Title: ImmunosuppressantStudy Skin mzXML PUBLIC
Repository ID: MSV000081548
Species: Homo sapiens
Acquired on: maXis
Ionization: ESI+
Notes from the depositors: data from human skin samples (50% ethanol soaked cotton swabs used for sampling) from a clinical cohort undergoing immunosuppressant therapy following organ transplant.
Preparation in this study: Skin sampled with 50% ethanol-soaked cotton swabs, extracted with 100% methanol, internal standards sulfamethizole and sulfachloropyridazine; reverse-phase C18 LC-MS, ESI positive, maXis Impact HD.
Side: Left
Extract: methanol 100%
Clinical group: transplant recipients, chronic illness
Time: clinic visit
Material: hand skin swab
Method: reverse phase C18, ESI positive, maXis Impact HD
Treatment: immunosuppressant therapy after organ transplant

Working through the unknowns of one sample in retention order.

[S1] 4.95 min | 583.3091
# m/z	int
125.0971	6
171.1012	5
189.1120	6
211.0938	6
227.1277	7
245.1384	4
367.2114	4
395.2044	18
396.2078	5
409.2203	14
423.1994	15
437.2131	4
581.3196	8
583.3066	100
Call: Best ion formula, uncertain: C28H48NaO11+.
Peak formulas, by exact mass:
583.3066 C28H48NaO11+ precursor
437.2131 C21H34NaO8+ (loss of C7H14O3)
423.1994 C20H32NaO8+ (loss of C8H16O3)
245.1384 C12H21O5+
227.1277 C12H19O4+
211.0938 C9H16NaO4+
189.1120 C9H17O4+
171.1012 C9H15O3+
125.0971 C8H13O+

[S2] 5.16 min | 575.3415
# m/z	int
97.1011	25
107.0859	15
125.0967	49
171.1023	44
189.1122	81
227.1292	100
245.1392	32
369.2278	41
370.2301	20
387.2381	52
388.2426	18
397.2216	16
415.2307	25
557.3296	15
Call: Best ion formula, uncertain: C29H51O11+.
Peak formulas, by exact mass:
557.3296 C29H49O10+ (loss of H2O)
415.2307 C21H35O8+ (loss of C8H16O3)
397.2216 C21H33O7+ (loss of C8H18O4)
387.2381 C20H35O7+ (loss of C9H16O4)
369.2278 C20H33O6+
245.1392 C12H21O5+
227.1292 C12H19O4+
189.1122 C9H17O4+
171.1023 C9H15O3+
125.0967 C8H13O+
107.0859 C8H11+
97.1011 C7H13+

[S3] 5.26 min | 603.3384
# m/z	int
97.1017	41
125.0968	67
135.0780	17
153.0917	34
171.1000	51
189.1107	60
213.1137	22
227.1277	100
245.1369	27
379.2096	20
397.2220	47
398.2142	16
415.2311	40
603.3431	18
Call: Best ion formula, uncertain: C30H51O12+.
Peak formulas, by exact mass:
603.3431 C30H51O12+ precursor
415.2311 C21H35O8+ (loss of C9H16O4)
397.2220 C21H33O7+
379.2096 C21H31O6+
245.1369 C12H21O5+
227.1277 C12H19O4+
153.0917 C9H13O2+
125.0968 C8H13O+
97.1017 C7H13+

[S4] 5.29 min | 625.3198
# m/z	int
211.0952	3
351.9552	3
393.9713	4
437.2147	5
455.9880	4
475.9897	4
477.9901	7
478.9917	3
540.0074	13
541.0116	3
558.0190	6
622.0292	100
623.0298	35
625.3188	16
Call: Ion formula C30H50NaO12+; adduct and structure open. This ion alone may not settle the call. Some main peaks are unassigned, so the spectrum may be mixed.

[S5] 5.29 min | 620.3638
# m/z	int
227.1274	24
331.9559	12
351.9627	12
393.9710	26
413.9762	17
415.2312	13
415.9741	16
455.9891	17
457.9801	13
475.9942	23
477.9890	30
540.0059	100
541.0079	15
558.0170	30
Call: Ion formula C30H54NO12+; adduct and structure open. This scan alone may not settle the call. Some main peaks are unassigned, so the spectrum may be mixed.

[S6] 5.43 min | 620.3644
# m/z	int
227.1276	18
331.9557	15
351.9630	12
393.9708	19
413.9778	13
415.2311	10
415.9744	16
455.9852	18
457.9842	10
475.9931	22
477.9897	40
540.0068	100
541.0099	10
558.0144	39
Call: Ion formula C30H54NO12+; adduct and structure open. This scan alone may not settle the call. Some main peaks are unassigned, so the spectrum may be mixed.

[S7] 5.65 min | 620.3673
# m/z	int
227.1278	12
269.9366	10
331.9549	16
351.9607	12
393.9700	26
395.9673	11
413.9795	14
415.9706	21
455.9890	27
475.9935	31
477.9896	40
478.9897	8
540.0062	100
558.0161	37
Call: Ion formula C30H54NO12+; adduct and structure open. This scan alone may not settle the call. Some main peaks are unassigned, so the spectrum may be mixed.

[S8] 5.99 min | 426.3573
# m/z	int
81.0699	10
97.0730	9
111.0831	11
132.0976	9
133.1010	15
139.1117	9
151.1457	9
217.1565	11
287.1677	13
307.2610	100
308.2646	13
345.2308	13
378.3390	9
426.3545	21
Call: Best ion formula, uncertain: C25H48NO4+.

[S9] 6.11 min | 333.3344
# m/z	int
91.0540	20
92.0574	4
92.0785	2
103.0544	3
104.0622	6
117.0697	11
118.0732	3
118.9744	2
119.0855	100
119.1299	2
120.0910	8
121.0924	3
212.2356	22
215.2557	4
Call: Small ions: 119.0855 C9H11+, 117.0697 C9H9+, 91.0540 C7H7+.

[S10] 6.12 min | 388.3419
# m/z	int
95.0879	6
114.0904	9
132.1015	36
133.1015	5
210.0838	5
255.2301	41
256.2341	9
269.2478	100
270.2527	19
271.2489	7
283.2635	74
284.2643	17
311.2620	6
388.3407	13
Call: Best ion formula, uncertain: C22H46NO4+. This scan alone may not settle the call.
Peak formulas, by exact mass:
388.3407 C22H46NO4+ precursor
283.2635 C18H35O2+ (loss of C4H11NO2)
269.2478 C17H33O2+ (loss of C5H13NO2)
133.1015 C10H13+
132.1015 C6H14NO2+
114.0904 C6H12NO+

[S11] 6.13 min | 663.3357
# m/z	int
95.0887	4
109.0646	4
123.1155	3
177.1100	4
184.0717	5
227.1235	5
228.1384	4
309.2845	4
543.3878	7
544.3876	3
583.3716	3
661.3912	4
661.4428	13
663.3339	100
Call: Mass differences fit HPO3 to 583.3716.

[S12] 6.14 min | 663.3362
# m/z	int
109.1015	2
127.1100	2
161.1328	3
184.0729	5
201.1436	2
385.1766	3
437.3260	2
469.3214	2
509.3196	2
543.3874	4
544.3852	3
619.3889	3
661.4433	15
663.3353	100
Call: Small ions: 161.1328 C12H17+, 109.1015 C8H13+.

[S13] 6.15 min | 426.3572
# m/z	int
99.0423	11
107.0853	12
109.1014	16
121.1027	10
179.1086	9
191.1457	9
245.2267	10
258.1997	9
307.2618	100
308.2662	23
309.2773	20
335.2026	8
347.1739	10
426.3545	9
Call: Best ion formula, uncertain: C25H48NO4+. This scan alone may not settle the call.
Peak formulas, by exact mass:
426.3545 C25H48NO4+ precursor
309.2773 C20H37O2+ (loss of C5H11NO2)
307.2618 C20H35O2+ (loss of C5H13NO2)
109.1014 C8H13+
107.0853 C8H11+

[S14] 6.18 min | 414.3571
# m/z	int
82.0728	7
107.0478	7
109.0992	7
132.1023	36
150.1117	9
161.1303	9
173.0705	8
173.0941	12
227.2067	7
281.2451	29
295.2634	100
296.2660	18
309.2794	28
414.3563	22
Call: Best ion formula, uncertain: C24H48NO4+.
Peak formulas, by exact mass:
414.3563 C24H48NO4+ precursor
309.2794 C20H37O2+ (loss of C4H11NO2)
295.2634 C19H35O2+ (loss of C5H13NO2)
150.1117 C6H16NO3+
132.1023 C6H14NO2+

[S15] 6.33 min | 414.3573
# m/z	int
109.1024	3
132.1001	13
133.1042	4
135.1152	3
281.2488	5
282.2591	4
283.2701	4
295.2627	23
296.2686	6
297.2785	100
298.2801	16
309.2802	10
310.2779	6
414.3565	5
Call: Best ion formula, uncertain: C24H48NO4+. This scan alone may not settle the call.
Peak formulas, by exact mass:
414.3565 C24H48NO4+ precursor
309.2802 C20H37O2+ (loss of C4H11NO2)
297.2785 C19H37O2+ (loss of C5H11NO2)
295.2627 C19H35O2+ (loss of C5H13NO2)
281.2488 C18H33O2+ (loss of C6H15NO2)

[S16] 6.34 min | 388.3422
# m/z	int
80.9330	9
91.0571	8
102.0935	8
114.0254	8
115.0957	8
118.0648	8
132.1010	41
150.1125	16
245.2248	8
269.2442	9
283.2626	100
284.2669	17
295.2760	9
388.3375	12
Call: C22H46NO4+; most likely C22H45NO4 as [M+H]+. No structure assigned. Class: Fatty Acyls.
Candidates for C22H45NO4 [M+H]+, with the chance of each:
2-[2-(2-aminoethoxy)ethoxy]ethyl hexadecanoate, CCCCCCCCCCCCCCCC(=O)OCCOCCOCCN, p=0.10
2-[bis(2-hydroxyethyl)amino]ethyl hexadecanoate, CCCCCCCCCCCCCCCC(=O)OCCN(CCO)CCO, p=0.09
not listed, p=0.81
Peak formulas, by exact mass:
283.2626 C18H35O2+ (loss of C4H11NO2)
150.1125 C6H16NO3+
132.1010 C6H14NO2+
118.0648 C8H8N+

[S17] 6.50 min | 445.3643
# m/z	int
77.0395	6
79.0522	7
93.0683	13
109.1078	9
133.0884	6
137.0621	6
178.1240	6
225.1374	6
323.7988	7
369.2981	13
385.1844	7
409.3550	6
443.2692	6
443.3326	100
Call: Best ion formula, uncertain: C29H49O3+. This scan alone may not settle the call. Some main peaks are unassigned, so the spectrum may be mixed.

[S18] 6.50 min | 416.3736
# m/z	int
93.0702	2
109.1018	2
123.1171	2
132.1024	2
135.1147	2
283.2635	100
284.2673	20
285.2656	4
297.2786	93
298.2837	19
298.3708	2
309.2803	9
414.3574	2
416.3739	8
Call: Best ion formula, uncertain: C24H50NO4+.
Peak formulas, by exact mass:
416.3739 C24H50NO4+ precursor
297.2786 C19H37O2+ (loss of C5H13NO2)
283.2635 C18H35O2+ (loss of C6H15NO2)

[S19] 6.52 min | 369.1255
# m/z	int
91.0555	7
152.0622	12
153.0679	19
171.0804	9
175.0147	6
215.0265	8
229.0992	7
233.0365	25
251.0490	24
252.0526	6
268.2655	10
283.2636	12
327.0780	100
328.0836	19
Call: Ion formula C21H22O4P+; adduct and structure open. This scan alone may not settle the call.
Peak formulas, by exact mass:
327.0780 C18H16O4P+ (loss of C3H6)
233.0365 C12H10O3P+ (loss of C9H12O)
175.0147 C6H8O4P+ (loss of C15H14)
171.0804 C12H11O+ (loss of C9H11O3P)
153.0679 C5H14O3P+
152.0622 C12H8+•

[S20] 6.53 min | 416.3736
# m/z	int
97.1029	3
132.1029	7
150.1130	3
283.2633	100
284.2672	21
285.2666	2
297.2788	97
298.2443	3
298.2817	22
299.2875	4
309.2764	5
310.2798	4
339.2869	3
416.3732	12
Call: Best ion formula, uncertain: C24H50NO4+. This scan alone may not settle the call.
Peak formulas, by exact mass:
416.3732 C24H50NO4+ precursor
297.2788 C19H37O2+ (loss of C5H13NO2)
283.2633 C18H35O2+ (loss of C6H15NO2)
132.1029 C6H14NO2+

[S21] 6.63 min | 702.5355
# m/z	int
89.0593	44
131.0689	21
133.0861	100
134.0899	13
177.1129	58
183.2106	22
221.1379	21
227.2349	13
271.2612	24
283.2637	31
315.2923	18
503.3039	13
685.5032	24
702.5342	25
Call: C35H76NO12+; most likely C35H72O12 as [M+NH4]+. No structure assigned. Class: Organooxygen compounds.
Candidates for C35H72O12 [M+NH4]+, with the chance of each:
CCCCCCCCCCCCCOCCOCCOCCOCCOCCOCCOCCOCCOCCOCCOCCO, p=0.26
CC(C)CCCCCCCCCCOCCOCCOCCOCCOCCOCCOCCOCCOCCOCCOCCO, p=0.05
not listed, p=0.69
Peak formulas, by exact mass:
702.5342 C35H76NO12+ precursor
503.3039 C22H47O12+ (loss of C13H29N)
315.2923 C22H37N+•
283.2637 C18H35O2+
221.1379 C10H21O5+
183.2106 C13H27+
177.1129 C8H17O4+
133.0861 C6H13O3+
89.0593 C4H9O2+

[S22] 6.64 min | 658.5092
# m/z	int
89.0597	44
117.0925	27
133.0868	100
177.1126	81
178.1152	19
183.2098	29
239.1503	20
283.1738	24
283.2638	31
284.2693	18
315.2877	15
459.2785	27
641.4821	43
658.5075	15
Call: C33H72NO11+; most likely C33H68O11 as [M+NH4]+. No structure assigned. Class: Organooxygen compounds.
Candidates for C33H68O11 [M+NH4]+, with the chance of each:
C13-Alcohol-10-ethoxylate, CCCCCCCCCCCCCOCCOCCOCCOCCOCCOCCOCCOCCOCCOCCO, p=0.32
not listed, p=0.68
Peak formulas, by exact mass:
658.5075 C33H72NO11+ precursor
641.4821 C33H69O11+ (loss of NH3)
459.2785 C20H43O11+ (loss of C13H29N)
315.2877 C19H39O3+
283.2638 C18H35O2+
283.1738 C12H27O7+
239.1503 C10H23O6+
183.2098 C13H27+
177.1126 C8H17O4+
133.0868 C6H13O3+
89.0597 C4H9O2+

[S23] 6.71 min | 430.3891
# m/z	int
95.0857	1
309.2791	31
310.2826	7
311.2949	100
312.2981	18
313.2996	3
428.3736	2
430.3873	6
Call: [M]+ of C25H52NO4; a weak lead is bis(2-hydroxyethyl)-methyl-(2-octadecanoyloxyethyl)azanium, CCCCCCCCCCCCCCCCCC(=O)OCC[N+](C)(CCO)CCO or something close to it. This scan alone may not settle the call.
Candidates, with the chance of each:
bis(2-hydroxyethyl)-methyl-(2-octadecanoyloxyethyl)azanium, CCCCCCCCCCCCCCCCCC(=O)OCC[N+](C)(CCO)CCO as [M]+, p=0.55
2-(2-prop-2-enoxyethoxy)ethyl octadecanoate, C=CCOCCOCCOC(=O)CCCCCCCCCCCCCCCCC as [M+NH4]+, p=0.03
2-[2-[2-(methylamino)ethoxy]ethoxy]ethyl octadecanoate, CCCCCCCCCCCCCCCCCC(=O)OCCOCCOCCNC as [M+H]+, p=0.03
not listed, p=0.39
Peak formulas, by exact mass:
430.3873 C25H52NO4+ precursor
311.2949 C20H39O2+ (loss of C5H13NO2)

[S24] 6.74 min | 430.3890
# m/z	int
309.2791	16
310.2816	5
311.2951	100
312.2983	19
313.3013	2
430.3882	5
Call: [M]+ of C25H52NO4; a weak lead is bis(2-hydroxyethyl)-methyl-(2-octadecanoyloxyethyl)azanium, CCCCCCCCCCCCCCCCCC(=O)OCC[N+](C)(CCO)CCO or something close to it. This scan alone may not settle the call.
Candidates, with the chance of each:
bis(2-hydroxyethyl)-methyl-(2-octadecanoyloxyethyl)azanium, CCCCCCCCCCCCCCCCCC(=O)OCC[N+](C)(CCO)CCO as [M]+, p=0.56
2-(2-prop-2-enoxyethoxy)ethyl octadecanoate, C=CCOCCOCCOC(=O)CCCCCCCCCCCCCCCCC as [M+NH4]+, p=0.03
2-[2-[2-(methylamino)ethoxy]ethoxy]ethyl octadecanoate, CCCCCCCCCCCCCCCCCC(=O)OCCOCCOCCNC as [M+H]+, p=0.03
not listed, p=0.38
Peak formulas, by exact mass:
430.3882 C25H52NO4+ precursor
311.2951 C20H39O2+ (loss of C5H13NO2)

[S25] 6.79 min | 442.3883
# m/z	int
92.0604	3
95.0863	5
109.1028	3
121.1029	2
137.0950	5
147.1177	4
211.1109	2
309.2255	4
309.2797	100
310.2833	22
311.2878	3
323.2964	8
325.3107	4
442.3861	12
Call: Best ion formula, uncertain: C26H52NO4+. This scan alone may not settle the call.
Candidates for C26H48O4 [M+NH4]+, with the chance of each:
2-[(2S,6S)-2,6-dihydroxyhenicosyl]-2,3-dihydropyran-6-one, CCCCCCCCCCCCCCCC(O)CCCC(O)CC1CC=CC(=O)O1, p=0.08
2-[(4R,6S)-4,6-dihydroxyhenicosyl]-2,3-dihydropyran-6-one, CCCCCCCCCCCCCCCC(O)CC(O)CCCC1CC=CC(=O)O1, p=0.04
9-acetyloxytetracos-13-enoic acid, CCCCCCCCCCC=CCCCC(CCCCCCCC(=O)O)OC(C)=O, p=0.03
not listed, p=0.85
Peak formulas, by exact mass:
442.3861 C26H52NO4+ precursor
323.2964 C21H39O2+ (loss of C5H13NO2)
309.2797 C20H37O2+ (loss of C6H15NO2)
95.0863 C7H11+

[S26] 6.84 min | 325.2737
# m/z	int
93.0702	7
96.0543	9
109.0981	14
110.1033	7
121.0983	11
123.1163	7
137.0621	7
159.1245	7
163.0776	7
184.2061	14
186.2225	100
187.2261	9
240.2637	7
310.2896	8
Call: Small ions: 123.1163 C9H15+, 93.0702 C7H9+.

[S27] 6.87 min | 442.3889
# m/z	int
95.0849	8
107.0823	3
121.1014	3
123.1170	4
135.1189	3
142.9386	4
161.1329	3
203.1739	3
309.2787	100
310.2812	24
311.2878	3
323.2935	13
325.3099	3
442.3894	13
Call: Best ion formula, uncertain: C26H52NO4+. This scan alone may not settle the call.
Peak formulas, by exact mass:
442.3894 C26H52NO4+ precursor
323.2935 C21H39O2+ (loss of C5H13NO2)
309.2787 C20H37O2+ (loss of C6H15NO2)
95.0849 C7H11+

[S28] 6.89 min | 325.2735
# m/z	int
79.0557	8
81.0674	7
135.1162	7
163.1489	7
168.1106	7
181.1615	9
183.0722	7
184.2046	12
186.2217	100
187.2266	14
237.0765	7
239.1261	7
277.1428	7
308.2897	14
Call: Small ions: 163.1489 C12H19+, 135.1162 C10H15+.

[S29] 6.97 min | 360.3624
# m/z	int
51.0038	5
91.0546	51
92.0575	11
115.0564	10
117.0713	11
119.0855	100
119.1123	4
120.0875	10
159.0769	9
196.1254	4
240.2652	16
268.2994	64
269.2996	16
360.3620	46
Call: Ion formula C25H46N+; adduct and structure open. Class: Benzene and substituted derivatives. This scan alone may not settle the call.
Peak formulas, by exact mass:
360.3620 C25H46N+ precursor
268.2994 C18H38N+ (loss of C7H8)
119.0855 C9H11+
91.0546 C7H7+
